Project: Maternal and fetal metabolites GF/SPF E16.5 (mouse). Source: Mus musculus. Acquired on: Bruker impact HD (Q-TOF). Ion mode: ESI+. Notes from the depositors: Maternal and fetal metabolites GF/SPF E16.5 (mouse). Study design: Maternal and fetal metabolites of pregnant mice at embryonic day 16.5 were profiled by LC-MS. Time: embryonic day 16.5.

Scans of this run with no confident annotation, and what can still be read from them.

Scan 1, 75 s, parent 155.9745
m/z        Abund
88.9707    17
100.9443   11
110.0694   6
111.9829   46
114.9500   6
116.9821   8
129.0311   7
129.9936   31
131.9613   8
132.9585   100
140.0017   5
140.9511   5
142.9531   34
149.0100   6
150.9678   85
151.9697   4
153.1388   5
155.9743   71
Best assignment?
Likely inorganic or metal-containing ion.

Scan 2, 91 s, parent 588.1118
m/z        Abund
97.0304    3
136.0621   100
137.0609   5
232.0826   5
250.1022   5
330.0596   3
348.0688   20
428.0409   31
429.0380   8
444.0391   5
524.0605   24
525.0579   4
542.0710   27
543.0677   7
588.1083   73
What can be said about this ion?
[M+H]+ of C17H27N5O14P2; probably CCOC1OC(COP(=O)(O)OP(=O)(O)OCC2OC(n3cnc4c(N)ncnc43)C(O)C2O)C(O)C1O or a near isomer. Class: Purine nucleotides.
Ranked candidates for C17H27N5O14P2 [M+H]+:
- CCOC1OC(COP(=O)(O)OP(=O)(O)OCC2OC(n3cnc4c(N)ncnc43)C(O)C2O)C(O)C1O 72%
- not listed 28%
Annotated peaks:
- 250.1022 C8H16N3O6+
- 588.1083 precursor

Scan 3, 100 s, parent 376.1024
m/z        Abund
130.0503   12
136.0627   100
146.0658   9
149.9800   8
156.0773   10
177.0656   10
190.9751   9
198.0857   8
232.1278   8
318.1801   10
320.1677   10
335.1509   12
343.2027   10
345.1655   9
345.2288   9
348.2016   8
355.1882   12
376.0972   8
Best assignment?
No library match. No confident formula. Fragments with one fitting formula: 130.0503 C5H8NO3+.

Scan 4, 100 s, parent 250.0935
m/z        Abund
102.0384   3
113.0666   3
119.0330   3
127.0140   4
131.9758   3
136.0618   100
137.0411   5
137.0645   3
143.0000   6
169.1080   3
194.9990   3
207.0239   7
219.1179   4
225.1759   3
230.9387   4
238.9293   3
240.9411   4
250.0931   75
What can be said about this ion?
Best ion formula, uncertain: C10H12N5O3+.
Annotated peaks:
- 136.0618 C5H6N5+
- 250.0931 precursor

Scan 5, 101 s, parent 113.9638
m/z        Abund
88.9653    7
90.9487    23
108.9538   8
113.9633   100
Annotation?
Reads as iron adduct ion (FeC2H4NO+). This scan alone may not settle the call.

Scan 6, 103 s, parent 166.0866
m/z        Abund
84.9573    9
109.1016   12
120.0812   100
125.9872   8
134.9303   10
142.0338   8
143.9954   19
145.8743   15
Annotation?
Tentatively Phenylalanine, NC(Cc1ccccc1)C(=O)O (C9H11NO2, [M+H]+). This scan alone may not settle the call.
Ranked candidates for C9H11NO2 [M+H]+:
- Phenylalanine, NC(Cc1ccccc1)C(=O)O 69%
- not listed 31%
Annotated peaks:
- 120.0812 C8H10N+ loss of CH2O2

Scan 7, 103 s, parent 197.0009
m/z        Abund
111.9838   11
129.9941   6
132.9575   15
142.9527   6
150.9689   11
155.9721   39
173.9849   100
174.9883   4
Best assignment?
Likely inorganic or metal-containing ion.

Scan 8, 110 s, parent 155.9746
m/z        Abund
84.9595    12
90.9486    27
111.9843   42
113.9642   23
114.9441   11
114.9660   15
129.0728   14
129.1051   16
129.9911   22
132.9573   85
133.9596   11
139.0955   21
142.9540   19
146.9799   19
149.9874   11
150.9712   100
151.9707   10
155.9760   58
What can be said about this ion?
Likely inorganic or metal-containing ion.

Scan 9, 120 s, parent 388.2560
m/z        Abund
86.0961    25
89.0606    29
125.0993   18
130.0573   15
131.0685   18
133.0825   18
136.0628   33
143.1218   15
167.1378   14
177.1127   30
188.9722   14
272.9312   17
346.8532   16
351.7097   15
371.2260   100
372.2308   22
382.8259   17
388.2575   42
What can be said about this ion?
Best ion formula, uncertain: C16H38NO9+. This spectrum alone may not be enough to confirm it. Some main peaks are unassigned, so the spectrum may be mixed.

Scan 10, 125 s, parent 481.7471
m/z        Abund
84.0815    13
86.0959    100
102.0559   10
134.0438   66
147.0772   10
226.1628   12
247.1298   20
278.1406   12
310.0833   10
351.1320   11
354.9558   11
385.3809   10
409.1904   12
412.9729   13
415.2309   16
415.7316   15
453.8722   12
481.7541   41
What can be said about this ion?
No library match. No confident formula. Fragments with one fitting formula: 86.0959 C5H12N+, 84.0815 C5H10N+.

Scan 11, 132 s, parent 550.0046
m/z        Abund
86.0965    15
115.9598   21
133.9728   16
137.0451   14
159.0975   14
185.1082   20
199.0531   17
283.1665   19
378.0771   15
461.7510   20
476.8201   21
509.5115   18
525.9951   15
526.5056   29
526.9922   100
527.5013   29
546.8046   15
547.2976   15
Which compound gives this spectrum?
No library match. No confident formula. Fragments with one fitting formula: 86.0965 C5H12N+.

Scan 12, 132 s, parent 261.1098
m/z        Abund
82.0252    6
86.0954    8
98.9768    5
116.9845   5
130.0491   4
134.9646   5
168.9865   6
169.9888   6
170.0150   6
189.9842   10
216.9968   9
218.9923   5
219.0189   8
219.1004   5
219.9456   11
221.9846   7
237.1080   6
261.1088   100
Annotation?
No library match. No confident formula. Fragments with one fitting formula: 86.0954 C5H12N+.

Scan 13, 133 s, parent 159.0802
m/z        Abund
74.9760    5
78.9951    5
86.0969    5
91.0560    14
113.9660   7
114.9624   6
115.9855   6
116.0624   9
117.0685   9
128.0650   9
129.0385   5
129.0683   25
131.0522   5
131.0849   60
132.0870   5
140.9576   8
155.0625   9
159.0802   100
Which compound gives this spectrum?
C11H11O+; most likely C11H10O as [M+H]+. No structure assigned. This scan alone may not settle the call.
Ranked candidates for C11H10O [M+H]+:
- 2-naphthalenemethanol, OCc1ccc2ccccc2c1 18%
- not listed 82%
Annotated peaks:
- 116.0624 C9H8+•
- 117.0685 C9H9+ loss of C2H2O
- 129.0683 C10H9+ loss of CH2O
- 131.0849 C10H11+ loss of CO
- 159.0802 precursor

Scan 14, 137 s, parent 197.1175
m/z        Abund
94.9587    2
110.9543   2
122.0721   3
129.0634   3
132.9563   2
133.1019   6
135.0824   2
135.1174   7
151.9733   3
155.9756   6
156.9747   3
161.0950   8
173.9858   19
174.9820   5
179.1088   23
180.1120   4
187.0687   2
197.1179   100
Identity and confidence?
Composition C11H17O3+; not identified further. This scan alone may not settle the call.

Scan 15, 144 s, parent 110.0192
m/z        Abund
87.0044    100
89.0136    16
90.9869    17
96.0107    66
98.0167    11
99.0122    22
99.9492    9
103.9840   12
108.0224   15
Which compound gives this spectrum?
Reads as magnesium adduct ion (MgC2H7O2Na+).

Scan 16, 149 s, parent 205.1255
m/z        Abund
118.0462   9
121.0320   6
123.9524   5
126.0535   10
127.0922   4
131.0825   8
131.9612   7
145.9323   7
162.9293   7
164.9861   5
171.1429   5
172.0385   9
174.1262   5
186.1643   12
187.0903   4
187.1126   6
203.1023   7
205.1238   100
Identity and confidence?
Best ion formula, uncertain: C10H21O2S+. This scan alone may not settle the call.

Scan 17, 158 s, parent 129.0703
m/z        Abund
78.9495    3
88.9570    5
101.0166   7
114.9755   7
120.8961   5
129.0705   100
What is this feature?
Best ion formula, uncertain: C10H9+. May be an in-source fragment.

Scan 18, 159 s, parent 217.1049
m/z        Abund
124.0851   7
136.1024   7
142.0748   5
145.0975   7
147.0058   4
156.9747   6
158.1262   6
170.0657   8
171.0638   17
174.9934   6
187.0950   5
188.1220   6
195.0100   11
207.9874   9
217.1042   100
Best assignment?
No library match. No confident formula. Losses from the precursor: CH2O to 187.0950, C2H6O to 171.0638.

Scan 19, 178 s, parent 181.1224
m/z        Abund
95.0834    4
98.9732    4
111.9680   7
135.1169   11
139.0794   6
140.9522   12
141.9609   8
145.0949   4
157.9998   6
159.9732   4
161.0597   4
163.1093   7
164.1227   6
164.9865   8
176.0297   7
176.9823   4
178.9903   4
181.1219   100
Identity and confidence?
C11H17O2+; most likely C11H16O2 as [M+H]+. No structure assigned.

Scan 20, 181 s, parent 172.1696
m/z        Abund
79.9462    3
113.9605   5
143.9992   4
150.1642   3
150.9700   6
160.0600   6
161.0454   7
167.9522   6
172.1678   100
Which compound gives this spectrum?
Best ion formula, uncertain: C10H22NO+.

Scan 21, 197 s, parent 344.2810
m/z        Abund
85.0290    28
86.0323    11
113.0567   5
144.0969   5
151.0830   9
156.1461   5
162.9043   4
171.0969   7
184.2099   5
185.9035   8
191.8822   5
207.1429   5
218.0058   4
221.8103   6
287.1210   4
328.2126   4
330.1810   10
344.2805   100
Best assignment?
Composition C19H38NO4+; not identified further. This scan alone may not settle the call.

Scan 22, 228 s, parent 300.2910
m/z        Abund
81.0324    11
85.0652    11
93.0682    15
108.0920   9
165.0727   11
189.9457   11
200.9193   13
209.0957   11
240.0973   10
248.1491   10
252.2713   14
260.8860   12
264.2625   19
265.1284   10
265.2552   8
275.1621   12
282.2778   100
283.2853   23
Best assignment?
C18H38NO2+; most likely C18H37NO2 as [M+H]+. No structure assigned.

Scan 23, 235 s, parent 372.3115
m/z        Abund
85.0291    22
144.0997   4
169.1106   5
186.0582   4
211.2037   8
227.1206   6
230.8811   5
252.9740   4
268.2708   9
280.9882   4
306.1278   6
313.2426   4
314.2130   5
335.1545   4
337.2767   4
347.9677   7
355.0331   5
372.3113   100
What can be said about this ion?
Best ion formula, uncertain: C21H42NO4+.

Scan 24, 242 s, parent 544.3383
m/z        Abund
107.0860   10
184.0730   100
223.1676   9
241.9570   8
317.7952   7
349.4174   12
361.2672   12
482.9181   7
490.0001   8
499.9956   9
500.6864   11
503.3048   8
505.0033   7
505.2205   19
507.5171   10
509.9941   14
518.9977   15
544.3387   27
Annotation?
C28H51NO7P+; most likely C28H50NO7P as [M+H]+. No structure assigned. Class: Glycerophospholipids.
Annotated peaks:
- 107.0860 C8H11+
- 184.0730 C5H15NO4P+
- 223.1676 C14H23O2+
- 544.3387 precursor

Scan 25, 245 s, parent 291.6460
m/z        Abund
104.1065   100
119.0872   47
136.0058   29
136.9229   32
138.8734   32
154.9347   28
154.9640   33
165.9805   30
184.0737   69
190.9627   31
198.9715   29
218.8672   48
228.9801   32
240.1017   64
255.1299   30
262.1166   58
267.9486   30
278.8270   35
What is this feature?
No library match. No confident formula.
